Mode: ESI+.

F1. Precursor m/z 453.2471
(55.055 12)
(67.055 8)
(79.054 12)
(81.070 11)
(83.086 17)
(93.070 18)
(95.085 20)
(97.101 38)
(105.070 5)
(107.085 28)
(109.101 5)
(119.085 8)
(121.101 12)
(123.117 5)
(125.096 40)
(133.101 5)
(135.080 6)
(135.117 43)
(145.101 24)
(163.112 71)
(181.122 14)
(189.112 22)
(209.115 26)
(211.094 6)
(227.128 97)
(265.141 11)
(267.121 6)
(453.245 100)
The ion at 227.128 would be the monomer if this is a proton-bound dimer. Candidate ion formulas, none certain: C24H37O8+ (score 0.18, explains 88%). Low-mass fragments fit 163.112 C11H15O+, 145.101 C11H13+, 135.117 C10H15+, 135.080 C9H11O+, 125.096 C8H13O+, 119.085 C9H11+, 109.101 C8H13+, 107.085 C8H11+, 105.070 C8H9+, 97.101 C7H13+, 95.085 C7H11+, 93.070 C7H9+, 83.086 C6H11+, 81.070 C6H9+, 79.054 C6H7+, 67.055 C5H7+. Observed at 300 s.

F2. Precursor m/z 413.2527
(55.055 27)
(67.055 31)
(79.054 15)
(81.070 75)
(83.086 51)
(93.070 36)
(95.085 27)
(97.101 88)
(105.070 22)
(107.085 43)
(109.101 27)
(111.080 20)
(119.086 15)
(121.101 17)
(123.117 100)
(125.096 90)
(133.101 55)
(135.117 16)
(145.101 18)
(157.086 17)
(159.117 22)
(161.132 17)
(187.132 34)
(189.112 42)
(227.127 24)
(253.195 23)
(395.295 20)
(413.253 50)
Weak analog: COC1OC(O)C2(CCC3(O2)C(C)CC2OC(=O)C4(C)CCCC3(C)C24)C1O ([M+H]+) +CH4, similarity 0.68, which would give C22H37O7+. Candidate ion formulas, none certain: C22H37O7+ (score 0.78, explains 96%). Assuming C22H37O7+: main product ions: 253.195 C19H25+, 227.127 C12H19O4+, 189.112 C9H17O4+, 187.132 C10H19O3+, 161.132 C12H17+, 159.117 C12H15+, 157.086 C8H13O3+, 145.101 C11H13+, 135.117 C10H15+, 125.096 C8H13O+, 123.117 C9H15+, 119.086 C9H11+, 111.080 C7H11O+, 109.101 C8H13+, 107.085 C8H11+, 105.070 C8H9+, 97.101 C7H13+, 95.085 C7H11+, 93.070 C7H9+, 83.086 C6H11+, 81.070 C6H9+, 79.054 C6H7+, 67.055 C5H7+, 55.055 C4H7+. Observed at 300 s.

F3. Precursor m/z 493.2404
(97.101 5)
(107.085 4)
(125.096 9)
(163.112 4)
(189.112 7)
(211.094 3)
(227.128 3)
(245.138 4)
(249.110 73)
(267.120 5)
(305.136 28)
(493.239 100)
Ion C24H38NaO9+, likely [M+Na]+ of C24H38O9; structure open. Observed at 300 s.
Fragment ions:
- 97.101: C7H13+
- 107.085: C8H11+
- 125.096: C8H13O+
- 163.112: C11H15O+
- 189.112: C9H17O4+
- 211.094: C9H16NaO4+
- 227.128: C12H19O4+
- 245.138: C12H21O5+
- 249.110: C12H18NaO4+
- 267.120: C12H20NaO5+
- 305.136: C15H22NaO5+
- 493.239: precursor

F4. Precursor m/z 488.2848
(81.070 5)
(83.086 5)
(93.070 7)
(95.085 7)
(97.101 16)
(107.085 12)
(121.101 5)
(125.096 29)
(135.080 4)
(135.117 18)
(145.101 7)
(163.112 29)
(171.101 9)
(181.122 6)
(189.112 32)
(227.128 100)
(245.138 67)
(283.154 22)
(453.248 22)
Candidate ion formulas, none certain: C24H42NO9+ (score 0.85, explains 100%). The first would be C24H38O9 as [M+NH4]+. Assuming C24H42NO9+: peaks explained: 453.248 C24H37O8+, 283.154 C15H23O5+, 245.138 C12H21O5+, 227.128 C12H19O4+, 189.112 C9H17O4+, 181.122 C11H17O2+, 171.101 C9H15O3+, 163.112 C11H15O+, 145.101 C11H13+, 135.117 C10H15+, 135.080 C9H11O+, 125.096 C8H13O+, 107.085 C8H11+, 97.101 C7H13+, 95.085 C7H11+, 93.070 C7H9+, 83.086 C6H11+, 81.070 C6H9+. Neutral losses: H2O + NH3 to 453.248. Observed at 301 s.

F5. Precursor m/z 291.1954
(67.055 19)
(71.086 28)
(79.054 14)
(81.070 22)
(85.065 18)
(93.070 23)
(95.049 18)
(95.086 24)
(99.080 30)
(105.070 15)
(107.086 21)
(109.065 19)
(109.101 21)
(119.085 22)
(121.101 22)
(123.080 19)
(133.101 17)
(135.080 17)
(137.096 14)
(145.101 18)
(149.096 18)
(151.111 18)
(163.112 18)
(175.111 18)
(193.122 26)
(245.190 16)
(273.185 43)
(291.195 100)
Tentatively the lipid FA 18:4;O2 (C18H28O4, [M+H-H2O]+). Observed at 303 s.
Fragment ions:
- 67.055: C5H7+
- 71.086: C5H11+
- 79.054: C6H7+
- 81.070: C6H9+
- 85.065: C5H9O+
- 93.070: C7H9+
- 95.049: C6H7O+
- 95.086: C7H11+
- 99.080: C6H11O+
- 105.070: C8H9+
- 107.086: C8H11+
- 109.065: C7H9O+
- 109.101: C8H13+
- 119.085: C9H11+
- 123.080: C8H11O+
- 135.080: C9H11O+
- 137.096: C9H13O+
- 145.101: C11H13+
- 149.096: C10H13O+
- 151.111: C10H15O+
- 163.112: C11H15O+
- 175.111: C12H15O+
- 193.122: C12H17O2+ (loss of C6H10O)
- 245.190: C17H25O+ (loss of CH2O2)
- 273.185: C18H25O2+ (loss of H2O)
- 291.195: precursor

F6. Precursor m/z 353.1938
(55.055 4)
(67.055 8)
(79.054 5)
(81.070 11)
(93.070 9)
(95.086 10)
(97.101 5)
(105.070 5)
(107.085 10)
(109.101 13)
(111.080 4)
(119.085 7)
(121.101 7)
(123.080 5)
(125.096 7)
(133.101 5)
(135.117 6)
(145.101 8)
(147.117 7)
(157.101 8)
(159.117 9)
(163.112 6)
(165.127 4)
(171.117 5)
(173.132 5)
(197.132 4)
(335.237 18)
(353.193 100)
Low-mass fragments fit 173.132 C13H17+, 171.117 C13H15+, 165.127 C11H17O+, 163.112 C11H15O+, 159.117 C12H15+, 157.101 C12H13+, 147.117 C11H15+, 145.101 C11H13+, 135.117 C10H15+, 125.096 C8H13O+, 123.080 C8H11O+, 119.085 C9H11+, 111.080 C7H11O+, 109.101 C8H13+, 107.085 C8H11+, 105.070 C8H9+, 97.101 C7H13+, 95.086 C7H11+, 93.070 C7H9+, 81.070 C6H9+, 79.054 C6H7+, 67.055 C5H7+. Observed at 304 s.

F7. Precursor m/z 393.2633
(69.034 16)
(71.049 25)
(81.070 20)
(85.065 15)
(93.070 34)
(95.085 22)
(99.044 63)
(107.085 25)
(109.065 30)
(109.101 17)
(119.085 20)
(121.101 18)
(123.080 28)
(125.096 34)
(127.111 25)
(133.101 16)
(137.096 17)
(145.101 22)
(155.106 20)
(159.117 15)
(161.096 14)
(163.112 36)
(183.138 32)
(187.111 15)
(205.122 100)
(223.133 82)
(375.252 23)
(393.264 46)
The ion is C23H37O5+. This scan alone may not settle the call. Observed at 306 s.
Fragment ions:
- 69.034: C4H5O+
- 71.049: C4H7O+
- 81.070: C6H9+
- 85.065: C5H9O+
- 93.070: C7H9+
- 95.085: C7H11+
- 99.044: C5H7O2+
- 107.085: C8H11+
- 109.065: C7H9O+
- 109.101: C8H13+
- 119.085: C9H11+
- 123.080: C8H11O+
- 125.096: C8H13O+
- 127.111: C8H15O+
- 137.096: C9H13O+
- 145.101: C11H13+
- 155.106: C9H15O2+
- 159.117: C12H15+
- 161.096: C11H13O+
- 163.112: C11H15O+
- 183.138: C11H19O2+
- 187.111: C13H15O+
- 205.122: C13H17O2+
- 223.133: C13H19O3+
- 375.252: C23H35O4+ (loss of H2O)
- 393.264: precursor

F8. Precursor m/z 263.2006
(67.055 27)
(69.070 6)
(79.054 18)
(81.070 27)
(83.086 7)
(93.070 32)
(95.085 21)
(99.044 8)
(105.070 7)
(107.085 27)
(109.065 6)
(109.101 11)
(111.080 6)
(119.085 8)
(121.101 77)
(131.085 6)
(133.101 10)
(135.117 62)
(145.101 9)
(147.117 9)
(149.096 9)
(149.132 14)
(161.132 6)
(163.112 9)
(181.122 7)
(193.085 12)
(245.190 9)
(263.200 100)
Tentatively the lipid FA 17:3;O (C17H28O3, [M+H-H2O]+). Observed at 307 s.
Fragment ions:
- 67.055: C5H7+
- 69.070: C5H9+
- 79.054: C6H7+
- 81.070: C6H9+
- 83.086: C6H11+
- 93.070: C7H9+
- 95.085: C7H11+
- 99.044: C5H7O2+
- 105.070: C8H9+
- 107.085: C8H11+
- 109.065: C7H9O+
- 109.101: C8H13+
- 111.080: C7H11O+
- 119.085: C9H11+
- 131.085: C10H11+
- 135.117: C10H15+
- 145.101: C11H13+
- 147.117: C11H15+
- 149.096: C10H13O+
- 149.132: C11H17+
- 161.132: C12H17+
- 163.112: C11H15O+
- 181.122: C11H17O2+ (loss of C6H10)
- 245.190: C17H25O+ (loss of H2O)
- 263.200: precursor

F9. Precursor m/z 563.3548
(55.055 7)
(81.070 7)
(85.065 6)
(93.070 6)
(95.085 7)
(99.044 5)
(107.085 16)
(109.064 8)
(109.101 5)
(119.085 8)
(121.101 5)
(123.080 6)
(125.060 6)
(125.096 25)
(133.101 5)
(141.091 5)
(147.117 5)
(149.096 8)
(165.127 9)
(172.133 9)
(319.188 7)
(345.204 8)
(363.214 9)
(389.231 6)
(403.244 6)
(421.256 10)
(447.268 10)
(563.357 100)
Tentative composition C30H52NaO8+. Observed at 308 s.
Fragment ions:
- 55.055: C4H7+
- 81.070: C6H9+
- 85.065: C5H9O+
- 93.070: C7H9+
- 95.085: C7H11+
- 99.044: C5H7O2+
- 107.085: C8H11+
- 109.064: C7H9O+
- 109.101: C8H13+
- 119.085: C9H11+
- 123.080: C8H11O+
- 125.060: C7H9O2+
- 125.096: C8H13O+
- 141.091: C8H13O2+
- 147.117: C11H15+
- 149.096: C10H13O+
- 165.127: C11H17O+
- 319.188: C17H28NaO4+
- 345.204: C19H30NaO4+
- 363.214: C19H32NaO5+
- 403.244: C22H36NaO5+
- 421.256: C22H38NaO6+
- 563.357: precursor

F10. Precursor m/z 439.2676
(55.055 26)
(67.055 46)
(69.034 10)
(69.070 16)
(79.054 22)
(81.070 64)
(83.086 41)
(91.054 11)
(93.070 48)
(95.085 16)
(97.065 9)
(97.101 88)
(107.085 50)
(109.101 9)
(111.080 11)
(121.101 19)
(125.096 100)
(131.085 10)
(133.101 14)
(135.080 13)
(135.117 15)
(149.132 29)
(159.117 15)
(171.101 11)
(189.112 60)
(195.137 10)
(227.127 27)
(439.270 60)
Tentative composition C24H39O7+. Observed at 308 s.
Fragment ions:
- 55.055: C4H7+
- 67.055: C5H7+
- 69.034: C4H5O+
- 69.070: C5H9+
- 79.054: C6H7+
- 81.070: C6H9+
- 83.086: C6H11+
- 91.054: C7H7+
- 93.070: C7H9+
- 95.085: C7H11+
- 97.065: C6H9O+
- 97.101: C7H13+
- 107.085: C8H11+
- 109.101: C8H13+
- 111.080: C7H11O+
- 125.096: C8H13O+
- 131.085: C10H11+
- 135.080: C9H11O+
- 135.117: C10H15+
- 149.132: C11H17+
- 159.117: C12H15+
- 171.101: C9H15O3+
- 189.112: C9H17O4+
- 195.137: C12H19O2+
- 227.127: C12H19O4+
- 439.270: precursor

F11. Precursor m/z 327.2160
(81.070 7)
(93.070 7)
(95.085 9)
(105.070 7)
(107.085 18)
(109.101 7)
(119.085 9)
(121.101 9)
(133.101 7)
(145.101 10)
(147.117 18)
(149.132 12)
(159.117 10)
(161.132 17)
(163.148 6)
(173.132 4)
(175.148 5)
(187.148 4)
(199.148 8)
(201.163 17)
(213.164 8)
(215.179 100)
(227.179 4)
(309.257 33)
Tentative composition C18H31O5+. Observed at 308 s.
Fragment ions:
- 81.070: C6H9+
- 93.070: C7H9+
- 95.085: C7H11+
- 105.070: C8H9+
- 107.085: C8H11+
- 109.101: C8H13+
- 119.085: C9H11+
- 145.101: C11H13+
- 147.117: C11H15+
- 149.132: C11H17+
- 159.117: C12H15+
- 161.132: C12H17+
- 163.148: C12H19+
- 173.132: C13H17+
- 175.148: C13H19+
- 199.148: C15H19+
- 201.163: C15H21+
- 213.164: C16H21+
- 215.179: C16H23+
- 227.179: C17H23+

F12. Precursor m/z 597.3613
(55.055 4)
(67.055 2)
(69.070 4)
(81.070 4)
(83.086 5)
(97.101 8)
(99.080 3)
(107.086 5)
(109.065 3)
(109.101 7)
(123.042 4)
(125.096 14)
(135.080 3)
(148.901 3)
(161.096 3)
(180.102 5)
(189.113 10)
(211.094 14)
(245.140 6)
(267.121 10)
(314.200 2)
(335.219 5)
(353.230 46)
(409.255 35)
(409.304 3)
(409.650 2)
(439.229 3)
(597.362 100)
Ion C30H54NaO10+, likely [M+Na]+ of C30H54O10; structure open. Observed at 309 s.
Fragment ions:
- 55.055: C4H7+
- 67.055: C5H7+
- 69.070: C5H9+
- 81.070: C6H9+
- 83.086: C6H11+
- 97.101: C7H13+
- 99.080: C6H11O+
- 107.086: C8H11+
- 109.065: C7H9O+
- 109.101: C8H13+
- 123.042: C5H8NaO2+
- 125.096: C8H13O+
- 135.080: C9H11O+
- 161.096: C11H13O+
- 189.113: C9H17O4+
- 211.094: C9H16NaO4+
- 267.121: C12H20NaO5+
- 335.219: C18H32NaO4+
- 353.230: C18H34NaO5+
- 409.255: C21H38NaO6+
- 439.229: C21H36NaO8+
- 597.362: precursor

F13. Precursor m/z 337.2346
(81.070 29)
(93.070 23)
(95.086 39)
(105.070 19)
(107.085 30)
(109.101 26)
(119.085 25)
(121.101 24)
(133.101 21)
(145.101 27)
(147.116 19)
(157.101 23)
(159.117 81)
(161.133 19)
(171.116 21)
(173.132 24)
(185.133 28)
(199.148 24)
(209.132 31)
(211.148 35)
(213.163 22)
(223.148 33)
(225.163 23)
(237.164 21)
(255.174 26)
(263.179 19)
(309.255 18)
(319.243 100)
Ion C18H34NaO4+, likely [M+Na]+ of C18H34O4; structure open. This scan alone may not settle the call. Observed at 312 s.
Fragment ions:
- 81.070: C6H9+
- 93.070: C7H9+
- 95.086: C7H11+
- 105.070: C8H9+
- 107.085: C8H11+
- 109.101: C8H13+
- 119.085: C9H11+
- 145.101: C11H13+
- 147.116: C11H15+
- 157.101: C12H13+
- 159.117: C12H15+
- 161.133: C12H17+
- 171.116: C13H15+
- 173.132: C13H17+
- 185.133: C14H17+
- 199.148: C15H19+
- 213.163: C16H21+

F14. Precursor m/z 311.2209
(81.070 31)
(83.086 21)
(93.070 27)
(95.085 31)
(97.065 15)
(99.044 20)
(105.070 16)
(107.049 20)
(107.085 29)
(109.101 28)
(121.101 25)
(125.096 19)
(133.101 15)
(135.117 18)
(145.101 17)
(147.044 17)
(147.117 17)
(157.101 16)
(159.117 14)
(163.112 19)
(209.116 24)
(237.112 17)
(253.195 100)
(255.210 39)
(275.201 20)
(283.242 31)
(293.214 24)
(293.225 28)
The ion is C18H31O4+. This scan alone may not settle the call. Observed at 312 s.
Fragment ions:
- 81.070: C6H9+
- 83.086: C6H11+
- 93.070: C7H9+
- 95.085: C7H11+
- 97.065: C6H9O+
- 99.044: C5H7O2+
- 105.070: C8H9+
- 107.049: C7H7O+
- 107.085: C8H11+
- 109.101: C8H13+
- 125.096: C8H13O+
- 135.117: C10H15+
- 145.101: C11H13+
- 147.044: C9H7O2+
- 147.117: C11H15+
- 157.101: C12H13+
- 159.117: C12H15+
- 163.112: C11H15O+
- 209.116: C12H17O3+
- 275.201: C18H27O2+ (loss of 2 H2O)

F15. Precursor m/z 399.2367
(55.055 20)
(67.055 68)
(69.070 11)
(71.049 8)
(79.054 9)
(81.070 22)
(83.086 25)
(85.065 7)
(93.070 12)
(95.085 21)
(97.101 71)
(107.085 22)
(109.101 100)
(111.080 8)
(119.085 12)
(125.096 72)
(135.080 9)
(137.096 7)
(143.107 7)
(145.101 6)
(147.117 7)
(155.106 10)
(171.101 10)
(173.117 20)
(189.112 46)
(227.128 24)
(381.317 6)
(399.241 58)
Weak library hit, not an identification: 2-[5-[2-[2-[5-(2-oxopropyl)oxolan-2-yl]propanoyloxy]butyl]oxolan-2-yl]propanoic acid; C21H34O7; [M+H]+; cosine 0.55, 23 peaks. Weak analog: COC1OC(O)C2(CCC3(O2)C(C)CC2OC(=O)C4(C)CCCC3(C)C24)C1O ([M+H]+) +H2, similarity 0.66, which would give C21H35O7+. Candidate ion formulas, none certain: C21H35O7+ (score 0.47, explains 100%). Low-mass fragments fit 173.117 C9H17O3+, 171.101 C9H15O3+, 155.106 C9H15O2+, 147.117 C11H15+, 145.101 C11H13+, 143.107 C8H15O2+, 137.096 C9H13O+, 135.080 C9H11O+, 125.096 C8H13O+, 119.085 C9H11+, 111.080 C7H11O+, 109.101 C8H13+, 107.085 C8H11+, 97.101 C7H13+, 95.085 C7H11+, 93.070 C7H9+, 85.065 C5H9O+, 83.086 C6H11+, 81.070 C6H9+, 79.054 C6H7+, 71.049 C4H7O+, 69.070 C5H9+, 67.055 C5H7+, 55.055 C4H7+. Observed at 313 s.

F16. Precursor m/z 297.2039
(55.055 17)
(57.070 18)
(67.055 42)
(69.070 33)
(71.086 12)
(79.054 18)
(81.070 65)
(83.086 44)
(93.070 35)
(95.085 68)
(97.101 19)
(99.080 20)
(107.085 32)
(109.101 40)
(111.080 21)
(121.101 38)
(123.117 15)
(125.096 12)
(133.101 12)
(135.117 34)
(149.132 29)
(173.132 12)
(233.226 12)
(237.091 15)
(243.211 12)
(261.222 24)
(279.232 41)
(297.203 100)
Low-mass fragments fit 149.132 C11H17+, 135.117 C10H15+, 125.096 C8H13O+, 123.117 C9H15+, 99.080 C6H11O+, 97.101 C7H13+, 95.085 C7H11+, 93.070 C7H9+, 83.086 C6H11+, 81.070 C6H9+, 79.054 C6H7+, 71.086 C5H11+, 69.070 C5H9+, 67.055 C5H7+, 55.055 C4H7+. Observed at 314 s.

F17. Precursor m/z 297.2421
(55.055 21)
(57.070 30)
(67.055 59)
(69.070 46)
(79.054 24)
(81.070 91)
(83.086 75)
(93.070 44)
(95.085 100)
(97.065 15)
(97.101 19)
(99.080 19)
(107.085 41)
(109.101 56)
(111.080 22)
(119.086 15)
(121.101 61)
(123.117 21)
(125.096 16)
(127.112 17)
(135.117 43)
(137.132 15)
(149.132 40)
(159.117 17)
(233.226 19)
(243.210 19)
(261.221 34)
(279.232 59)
Tentatively the lipid FA 18:1;O2 (C18H34O4, [M+H-H2O]+). Observed at 315 s.
Fragment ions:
- 55.055: C4H7+
- 57.070: C4H9+
- 67.055: C5H7+
- 69.070: C5H9+
- 79.054: C6H7+
- 81.070: C6H9+
- 83.086: C6H11+
- 93.070: C7H9+
- 95.085: C7H11+
- 97.065: C6H9O+
- 97.101: C7H13+
- 99.080: C6H11O+
- 107.085: C8H11+
- 109.101: C8H13+
- 111.080: C7H11O+
- 119.086: C9H11+
- 123.117: C9H15+
- 125.096: C8H13O+
- 127.112: C8H15O+
- 135.117: C10H15+
- 137.132: C10H17+
- 149.132: C11H17+
- 159.117: C12H15+
- 233.226: C17H29+ (loss of CH2O2 + H2O)
- 243.210: C18H27+ (loss of 3 H2O)
- 261.221: C18H29O+ (loss of 2 H2O)
- 279.232: C18H31O2+ (loss of H2O)

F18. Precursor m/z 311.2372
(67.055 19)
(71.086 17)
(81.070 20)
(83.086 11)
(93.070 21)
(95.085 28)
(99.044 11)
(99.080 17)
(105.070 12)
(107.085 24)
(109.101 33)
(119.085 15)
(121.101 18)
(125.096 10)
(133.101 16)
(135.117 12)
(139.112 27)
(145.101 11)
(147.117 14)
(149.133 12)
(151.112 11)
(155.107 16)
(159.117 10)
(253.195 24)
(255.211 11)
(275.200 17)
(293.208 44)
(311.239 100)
Low-mass fragments fit 159.117 C12H15+, 151.112 C10H15O+, 149.133 C11H17+, 147.117 C11H15+, 145.101 C11H13+, 139.112 C9H15O+, 135.117 C10H15+, 125.096 C8H13O+, 119.085 C9H11+, 109.101 C8H13+, 107.085 C8H11+, 105.070 C8H9+, 99.080 C6H11O+, 99.044 C5H7O2+, 95.085 C7H11+, 93.070 C7H9+, 83.086 C6H11+, 81.070 C6H9+, 71.086 C5H11+, 67.055 C5H7+. Observed at 315 s.

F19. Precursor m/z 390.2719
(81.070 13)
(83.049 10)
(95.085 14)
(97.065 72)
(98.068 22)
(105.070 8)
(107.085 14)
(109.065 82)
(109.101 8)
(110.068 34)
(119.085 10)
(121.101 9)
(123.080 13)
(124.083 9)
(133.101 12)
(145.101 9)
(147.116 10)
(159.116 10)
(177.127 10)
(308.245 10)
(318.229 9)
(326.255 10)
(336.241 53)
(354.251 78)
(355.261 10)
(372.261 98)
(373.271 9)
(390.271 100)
The ion is C24H37O4+. What was isolated is the M+1 isotope of that ion. Observed at 315 s.

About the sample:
Source given for the study: environmental samples
Acquired on: Q Exactive
Sample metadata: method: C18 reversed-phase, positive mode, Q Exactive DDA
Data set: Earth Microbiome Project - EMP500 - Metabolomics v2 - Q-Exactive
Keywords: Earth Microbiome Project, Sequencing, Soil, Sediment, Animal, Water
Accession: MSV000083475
